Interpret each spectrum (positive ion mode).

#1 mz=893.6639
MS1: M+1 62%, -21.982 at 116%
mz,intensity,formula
67.0549,79,C5H7+
79.0549,59,C6H7+
81.0705,80,C6H9+
91.0549,61,C7H7+
93.0704,97,C7H9+
95.0862,80,C7H11+
107.0861,43,C8H11+
121.1017,75,C9H13+
587.4053,52,
591.4408,65,
595.4745,42,
615.4373,162,
617.4539,124,
893.6637,999,precursor
Best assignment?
Composition C57H90NaO6+; not identified further. Class: Glycerolipids. (p = 0.96). Retention time: 13.0 min.

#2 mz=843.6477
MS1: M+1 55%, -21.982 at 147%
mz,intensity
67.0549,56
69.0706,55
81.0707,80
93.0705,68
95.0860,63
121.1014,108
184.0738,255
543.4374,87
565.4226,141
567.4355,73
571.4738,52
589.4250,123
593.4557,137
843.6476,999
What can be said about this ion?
Fragments with one fitting formula: 121.1014 C9H13+, 95.0860 C7H11+, 93.0705 C7H9+, 81.0707 C6H9+, 69.0706 C5H9+, 67.0549 C5H7+. Retention time: 13.1 min.

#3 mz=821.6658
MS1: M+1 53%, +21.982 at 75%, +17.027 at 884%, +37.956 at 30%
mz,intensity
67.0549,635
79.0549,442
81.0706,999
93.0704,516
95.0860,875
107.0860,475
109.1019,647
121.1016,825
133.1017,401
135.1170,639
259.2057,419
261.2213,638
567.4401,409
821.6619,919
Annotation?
Fragments with one fitting formula: 135.1170 C10H15+, 133.1017 C10H13+, 121.1016 C9H13+, 109.1019 C8H13+, 107.0860 C8H11+, 95.0860 C7H11+, 93.0704 C7H9+, 81.0706 C6H9+, 79.0549 C6H7+, 67.0549 C5H7+. Retention time: 13.1 min.

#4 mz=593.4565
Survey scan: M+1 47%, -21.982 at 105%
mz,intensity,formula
67.0550,850,C5H7+
79.0549,816,C6H7+
81.0705,975,C6H9+
91.0548,807,C7H7+
93.0704,999,C7H9+
95.0861,906,C7H11+
105.0704,718,C8H9+
107.0859,597,C8H11+
119.0859,899,C9H11+
121.1015,690,C9H13+
133.1015,697,C10H13+
159.1170,431,C12H15+
161.1326,475,C12H17+
593.4558,748,precursor
What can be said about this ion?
Ion C39H61O4+, likely [M+H-H2O]+ of C39H62O5; structure open. (p = 0.80). Retention time: 13.1 min.

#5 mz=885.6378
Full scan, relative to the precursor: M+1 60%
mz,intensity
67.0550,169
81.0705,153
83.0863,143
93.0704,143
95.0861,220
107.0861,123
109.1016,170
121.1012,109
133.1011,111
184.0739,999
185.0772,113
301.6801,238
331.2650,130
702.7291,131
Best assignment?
Fragments with one fitting formula: 133.1011 C10H13+, 121.1012 C9H13+, 109.1016 C8H13+, 107.0861 C8H11+, 95.0861 C7H11+, 93.0704 C7H9+, 83.0863 C6H11+, 81.0705 C6H9+, 67.0550 C5H7+. Retention time: 13.1 min.

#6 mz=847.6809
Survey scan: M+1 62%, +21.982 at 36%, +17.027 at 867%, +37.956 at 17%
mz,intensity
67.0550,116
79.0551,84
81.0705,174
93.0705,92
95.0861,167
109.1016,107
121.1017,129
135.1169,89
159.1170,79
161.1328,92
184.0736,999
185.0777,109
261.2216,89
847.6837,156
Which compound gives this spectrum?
Fragments with one fitting formula: 161.1328 C12H17+, 159.1170 C12H15+, 135.1169 C10H15+, 121.1017 C9H13+, 109.1016 C8H13+, 95.0861 C7H11+, 93.0705 C7H9+, 81.0705 C6H9+, 79.0551 C6H7+, 67.0550 C5H7+. Retention time: 13.2 min.

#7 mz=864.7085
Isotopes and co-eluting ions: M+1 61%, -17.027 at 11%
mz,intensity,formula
67.0550,546,C5H7+
79.0547,591,C6H7+
81.0706,999,C6H9+
91.0547,530,C7H7+
93.0704,800,C7H9+
95.0861,956,C7H11+
105.0706,443,C8H9+
107.0863,514,C8H11+
121.1015,800,C9H13+
133.1020,486,C10H13+
135.1176,504,C10H15+
149.1332,426,C11H17+
569.4571,616,C37H61O4+
571.4742,682,C37H63O4+
Annotation?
Ion formula probably C55H94NO6+. Retention time: 13.2 min.

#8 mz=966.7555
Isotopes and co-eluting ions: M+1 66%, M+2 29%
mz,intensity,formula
67.0550,775,C5H7+
79.0548,793,C6H7+
81.0706,864,C6H9+
91.0548,957,C7H7+
93.0704,876,C7H9+
95.0861,739,C7H11+
105.0705,540,C8H9+
107.0860,663,C8H11+
109.1021,452,C8H13+
119.0859,765,C9H11+
121.1014,615,C9H13+
131.0861,636,C10H11+
159.1169,437,C12H15+
621.4868,999,
Best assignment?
Composition C63H100NO6+; not identified further. Class: Glycerolipids. (p = 1.00). Retention time: 13.3 min.

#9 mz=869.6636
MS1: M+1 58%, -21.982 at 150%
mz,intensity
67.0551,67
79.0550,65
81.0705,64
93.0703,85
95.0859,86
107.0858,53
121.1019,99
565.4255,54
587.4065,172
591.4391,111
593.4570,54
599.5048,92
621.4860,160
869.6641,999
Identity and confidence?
Fragments with one fitting formula: 121.1019 C9H13+, 107.0858 C8H11+, 95.0859 C7H11+, 93.0703 C7H9+, 81.0705 C6H9+, 79.0550 C6H7+, 67.0551 C5H7+. Retention time: 13.4 min.

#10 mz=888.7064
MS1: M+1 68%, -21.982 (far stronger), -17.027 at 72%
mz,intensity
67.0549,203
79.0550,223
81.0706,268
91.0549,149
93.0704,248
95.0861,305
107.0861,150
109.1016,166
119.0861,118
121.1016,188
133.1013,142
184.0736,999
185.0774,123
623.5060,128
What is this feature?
Fragments with one fitting formula: 133.1013 C10H13+, 121.1016 C9H13+, 119.0861 C9H11+, 109.1016 C8H13+, 107.0861 C8H11+, 95.0861 C7H11+, 93.0704 C7H9+, 91.0549 C7H7+, 81.0706 C6H9+, 79.0550 C6H7+, 67.0549 C5H7+. Retention time: 13.4 min.

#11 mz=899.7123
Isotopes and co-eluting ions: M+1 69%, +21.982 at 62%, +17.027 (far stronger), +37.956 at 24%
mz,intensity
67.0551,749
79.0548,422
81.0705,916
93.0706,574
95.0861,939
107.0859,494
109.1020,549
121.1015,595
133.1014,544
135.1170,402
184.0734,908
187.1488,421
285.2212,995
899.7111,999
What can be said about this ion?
Fragments with one fitting formula: 135.1170 C10H15+, 133.1014 C10H13+, 121.1015 C9H13+, 109.1020 C8H13+, 107.0859 C8H11+, 95.0861 C7H11+, 93.0706 C7H9+, 81.0705 C6H9+, 79.0548 C6H7+, 67.0551 C5H7+. Retention time: 13.4 min.

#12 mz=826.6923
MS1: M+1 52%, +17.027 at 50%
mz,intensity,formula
67.0550,395,C5H7+
69.0706,340,C5H9+
79.0550,375,C6H7+
81.0706,649,C6H9+
83.0862,350,C6H11+
93.0706,440,C7H9+
95.0859,740,C7H11+
109.1019,621,C8H13+
121.1015,578,C9H13+
135.1172,477,C10H15+
214.9970,770,
215.0177,570,
301.6846,343,
561.4875,999,
Identity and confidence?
Composition C52H92NO6+; not identified further. Class: Glycerolipids. (p = 1.00). Retention time: 13.4 min.

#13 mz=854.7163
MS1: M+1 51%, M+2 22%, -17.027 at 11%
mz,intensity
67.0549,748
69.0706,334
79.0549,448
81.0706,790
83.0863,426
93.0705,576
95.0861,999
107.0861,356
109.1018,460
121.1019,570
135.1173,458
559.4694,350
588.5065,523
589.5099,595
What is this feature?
Ion formula probably C54H94NO6+. Class: Glycerolipids. What was isolated is the M+2 isotope of that ion. (p = 0.88). Retention time: 13.5 min.

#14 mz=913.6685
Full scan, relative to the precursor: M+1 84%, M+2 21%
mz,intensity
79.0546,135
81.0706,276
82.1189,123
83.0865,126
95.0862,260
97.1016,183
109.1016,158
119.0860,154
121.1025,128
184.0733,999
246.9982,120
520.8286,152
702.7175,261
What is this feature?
Fragments with one fitting formula: 119.0860 C9H11+, 109.1016 C8H13+, 97.1016 C7H13+, 95.0862 C7H11+, 83.0865 C6H11+, 81.0706 C6H9+, 79.0546 C6H7+. Retention time: 13.5 min.

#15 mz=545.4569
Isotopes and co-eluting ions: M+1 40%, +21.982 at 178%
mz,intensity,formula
57.0707,725,C4H9+
67.0550,487,C5H7+
69.0706,329,C5H9+
71.0862,561,C5H11+
79.0549,534,C6H7+
81.0706,760,C6H9+
83.0862,357,C6H11+
85.1019,399,C6H13+
93.0704,665,C7H9+
95.0861,929,C7H11+
109.1016,450,C8H13+
121.1016,699,C9H13+
123.1173,267,C9H15+
545.4572,999,precursor
Identity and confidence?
Ion formula probably C35H61O4+. (p = 0.70). Retention time: 13.6 min.

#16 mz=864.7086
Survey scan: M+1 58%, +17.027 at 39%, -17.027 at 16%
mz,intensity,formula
67.0549,805,C5H7+
79.0549,558,C6H7+
81.0703,980,C6H9+
91.0547,567,C7H7+
93.0704,777,C7H9+
95.0861,999,C7H11+
107.0861,455,C8H11+
109.1014,543,C8H13+
119.0860,513,C9H11+
121.1010,630,C9H13+
133.1015,449,C10H13+
147.1168,490,C11H15+
161.1327,459,C12H17+
599.5048,870,C39H67O4+
Annotation?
Ion formula probably C55H94NO6+. Retention time: 13.6 min.

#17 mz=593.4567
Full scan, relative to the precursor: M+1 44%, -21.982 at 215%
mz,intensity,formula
67.0549,873,C5H7+
79.0549,720,C6H7+
81.0705,902,C6H9+
91.0548,835,C7H7+
93.0704,999,C7H9+
95.0861,865,C7H11+
105.0704,735,C8H9+
107.0859,547,C8H11+
119.0858,811,C9H11+
121.1016,674,C9H13+
133.1015,543,C10H13+
135.1171,373,C10H15+
161.1328,482,C12H17+
593.4569,629,precursor
Best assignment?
Ion C39H61O4+, likely [M+H-H2O]+ of C39H62O5; structure open. (p = 0.80). Retention time: 13.6 min.

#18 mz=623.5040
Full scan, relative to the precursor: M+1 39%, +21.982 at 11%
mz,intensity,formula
67.0550,842,C5H7+
69.0706,350,C5H9+
79.0549,498,C6H7+
81.0705,999,C6H9+
91.0548,440,C7H7+
93.0704,772,C7H9+
95.0861,921,C7H11+
105.0703,371,C8H9+
107.0859,491,C8H11+
109.1017,439,C8H13+
119.0859,359,C9H11+
121.1015,558,C9H13+
135.1171,383,C10H15+
623.5040,787,precursor
Identity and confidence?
Ion formula probably C41H67O4+. Retention time: 13.6 min.

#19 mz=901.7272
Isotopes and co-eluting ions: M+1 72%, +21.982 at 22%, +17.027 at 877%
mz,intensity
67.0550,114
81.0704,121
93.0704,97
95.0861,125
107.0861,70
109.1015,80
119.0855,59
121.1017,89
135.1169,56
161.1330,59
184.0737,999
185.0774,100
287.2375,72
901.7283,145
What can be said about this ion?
Fragments with one fitting formula: 161.1330 C12H17+, 135.1169 C10H15+, 121.1017 C9H13+, 119.0855 C9H11+, 109.1015 C8H13+, 107.0861 C8H11+, 95.0861 C7H11+, 93.0704 C7H9+, 81.0704 C6H9+, 67.0550 C5H7+. Retention time: 13.7 min.

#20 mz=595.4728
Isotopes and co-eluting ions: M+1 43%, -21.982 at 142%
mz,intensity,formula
67.0550,776,C5H7+
69.0705,320,C5H9+
79.0549,704,C6H7+
81.0705,994,C6H9+
91.0547,381,C7H7+
93.0705,999,C7H9+
95.0861,851,C7H11+
107.0861,565,C8H11+
109.1016,351,C8H13+
119.0858,379,C9H11+
121.1016,744,C9H13+
133.1016,305,C10H13+
135.1172,429,C10H15+
595.4727,740,precursor
Identity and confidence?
Ion formula probably C39H63O4+. Retention time: 13.8 min.

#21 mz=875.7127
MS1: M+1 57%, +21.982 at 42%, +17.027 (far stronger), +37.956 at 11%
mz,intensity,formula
67.0551,533,C5H7+
71.0861,435,C5H11+
81.0706,773,C6H9+
93.0705,498,C7H9+
95.0860,763,C7H11+
109.1017,516,C8H13+
121.1014,473,C9H13+
187.1491,411,C14H19+
201.1642,490,C15H21+
267.2118,642,C20H27+
285.2214,999,C20H29O+
313.2736,469,
573.4863,443,
875.7131,843,precursor
Annotation?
Ion C57H95O6+, likely [M+H]+ of C57H94O6; structure open. Class: Glycerolipids. (p = 0.85). Retention time: 13.8 min.

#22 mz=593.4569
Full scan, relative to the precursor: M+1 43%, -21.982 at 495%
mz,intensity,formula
67.0550,735,C5H7+
79.0549,784,C6H7+
81.0706,901,C6H9+
91.0549,805,C7H7+
93.0705,999,C7H9+
95.0862,760,C7H11+
105.0705,593,C8H9+
107.0861,506,C8H11+
109.1015,316,C8H13+
119.0860,698,C9H11+
121.1017,659,C9H13+
133.1015,454,C10H13+
161.1328,425,C12H17+
593.4563,491,precursor
Best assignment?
Ion C39H61O4+, likely [M+H-H2O]+ of C39H62O5; structure open. (p = 0.80). Retention time: 13.8 min.

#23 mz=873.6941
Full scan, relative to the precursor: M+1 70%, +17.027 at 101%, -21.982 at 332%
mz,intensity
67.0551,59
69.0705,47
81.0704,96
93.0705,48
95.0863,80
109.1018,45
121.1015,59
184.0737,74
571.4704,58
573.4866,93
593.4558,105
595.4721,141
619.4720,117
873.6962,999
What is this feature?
Fragments with one fitting formula: 121.1015 C9H13+, 109.1018 C8H13+, 95.0863 C7H11+, 93.0705 C7H9+, 81.0704 C6H9+, 69.0705 C5H9+, 67.0551 C5H7+. Retention time: 13.8 min.

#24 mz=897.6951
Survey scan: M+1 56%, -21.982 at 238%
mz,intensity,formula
67.0549,112,C5H7+
79.0549,76,C6H7+
81.0705,122,C6H9+
93.0706,84,C7H9+
95.0861,125,C7H11+
107.0858,66,C8H11+
109.1015,86,C8H13+
121.1016,63,C9H13+
215.2411,81,
215.2616,96,
595.4717,137,C37H64NaO4+
619.4723,155,
641.4543,155,C41H62NaO4+
897.6956,999,precursor
Best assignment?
Ion formula probably C57H94NaO6+. Retention time: 13.8 min.

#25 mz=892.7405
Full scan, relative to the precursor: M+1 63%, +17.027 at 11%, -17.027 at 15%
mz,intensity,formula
67.0548,570,C5H7+
79.0551,558,C6H7+
81.0706,999,C6H9+
91.0547,474,C7H7+
93.0707,606,C7H9+
95.0862,846,C7H11+
105.0703,402,C8H9+
109.1016,397,C8H13+
119.0860,494,C9H11+
121.1017,420,C9H13+
133.1013,429,C10H13+
135.1169,387,C10H15+
573.4856,425,
597.4857,579,
What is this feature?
Composition C57H98NO6+; not identified further. Class: Glycerolipids. A better scan would help confirm this. (p = 0.98). Retention time: 13.9 min.

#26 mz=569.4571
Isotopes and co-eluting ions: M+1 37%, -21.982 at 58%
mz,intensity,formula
67.0549,821,C5H7+
69.0706,380,C5H9+
79.0549,508,C6H7+
81.0706,999,C6H9+
83.0862,421,C6H11+
91.0548,435,C7H7+
93.0704,717,C7H9+
95.0861,899,C7H11+
107.0860,389,C8H11+
109.1017,392,C8H13+
119.0859,348,C9H11+
121.1015,703,C9H13+
135.1171,346,C10H15+
569.4573,785,precursor
What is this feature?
Ion formula probably C37H61O4+. (p = 0.59). Retention time: 14.0 min.

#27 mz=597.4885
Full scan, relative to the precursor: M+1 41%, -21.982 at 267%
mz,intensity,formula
67.0549,736,C5H7+
69.0706,286,C5H9+
79.0549,446,C6H7+
81.0706,999,C6H9+
91.0549,323,C7H7+
93.0705,557,C7H9+
95.0861,951,C7H11+
107.0861,357,C8H11+
109.1016,418,C8H13+
119.0860,315,C9H11+
121.1016,470,C9H13+
133.1013,273,C10H13+
135.1171,326,C10H15+
597.4882,693,precursor
Best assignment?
Ion formula probably C39H65O4+. Retention time: 14.2 min.

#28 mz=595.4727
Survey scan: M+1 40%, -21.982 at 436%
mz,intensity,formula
67.0549,719,C5H7+
79.0549,707,C6H7+
81.0705,959,C6H9+
91.0548,332,C7H7+
93.0704,999,C7H9+
95.0861,827,C7H11+
105.0703,311,C8H9+
107.0860,602,C8H11+
109.1016,393,C8H13+
119.0859,359,C9H11+
121.1016,806,C9H13+
133.1015,297,C10H13+
135.1171,517,C10H15+
595.4725,752,precursor
What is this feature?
Ion formula probably C39H63O4+. Retention time: 14.2 min.

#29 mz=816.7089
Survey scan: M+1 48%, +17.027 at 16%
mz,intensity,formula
57.0706,484,C4H9+
69.0706,181,C5H9+
71.0862,324,C5H11+
79.0550,169,C6H7+
81.0708,276,C6H9+
83.0860,209,C6H11+
85.1018,217,C6H13+
95.0864,359,C7H11+
97.1016,179,C7H13+
109.1016,221,C8H13+
121.1014,177,C9H13+
123.1173,157,C9H15+
543.4388,438,
551.5052,999,C35H67O4+
What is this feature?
Ion formula probably C51H94NO6+. Retention time: 14.2 min.

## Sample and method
Source: Danio rerio
Acquired on: Thermo Q Exactive HF-X Orbitrap
Time: 4 weeks
Material: muscle
Genotype: tango2 mutant
Method: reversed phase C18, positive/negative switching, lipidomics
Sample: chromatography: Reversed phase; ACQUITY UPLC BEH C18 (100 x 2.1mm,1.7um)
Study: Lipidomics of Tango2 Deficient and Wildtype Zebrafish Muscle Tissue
